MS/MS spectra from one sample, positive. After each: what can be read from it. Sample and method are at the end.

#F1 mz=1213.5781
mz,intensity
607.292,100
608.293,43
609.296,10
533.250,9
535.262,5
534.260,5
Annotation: Tentative composition C72H77N8O10+. Some main peaks are unassigned, so the spectrum may be mixed. Observed at 618 s.

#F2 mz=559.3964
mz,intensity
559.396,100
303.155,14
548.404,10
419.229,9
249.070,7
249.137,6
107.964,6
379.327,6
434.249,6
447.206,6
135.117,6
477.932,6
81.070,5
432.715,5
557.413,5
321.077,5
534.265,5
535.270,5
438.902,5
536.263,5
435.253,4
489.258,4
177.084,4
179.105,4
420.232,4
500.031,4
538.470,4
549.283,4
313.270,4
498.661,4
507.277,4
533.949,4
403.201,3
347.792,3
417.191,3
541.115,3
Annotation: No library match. No confident formula. Observed at 710 s.

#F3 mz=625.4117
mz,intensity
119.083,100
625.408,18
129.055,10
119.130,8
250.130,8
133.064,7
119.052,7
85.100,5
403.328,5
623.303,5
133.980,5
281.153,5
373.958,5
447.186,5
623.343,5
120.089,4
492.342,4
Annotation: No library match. No confident formula. Observed at 717 s.

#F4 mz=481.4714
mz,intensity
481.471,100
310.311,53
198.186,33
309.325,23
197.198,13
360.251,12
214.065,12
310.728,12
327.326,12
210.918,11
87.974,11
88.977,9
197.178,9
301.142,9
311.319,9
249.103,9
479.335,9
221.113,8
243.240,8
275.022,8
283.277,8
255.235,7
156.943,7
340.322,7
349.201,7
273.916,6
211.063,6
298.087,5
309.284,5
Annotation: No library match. Ranked ion formulas (unconfirmed): C30H61N2O2+ (47% of fragment height). Observed at 752 s.

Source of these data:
Sample origin: Citrus sinensis
Instrument: maXis 4G
Strain: Valencia orange
Extract: ethanol
Material: leaf
Project: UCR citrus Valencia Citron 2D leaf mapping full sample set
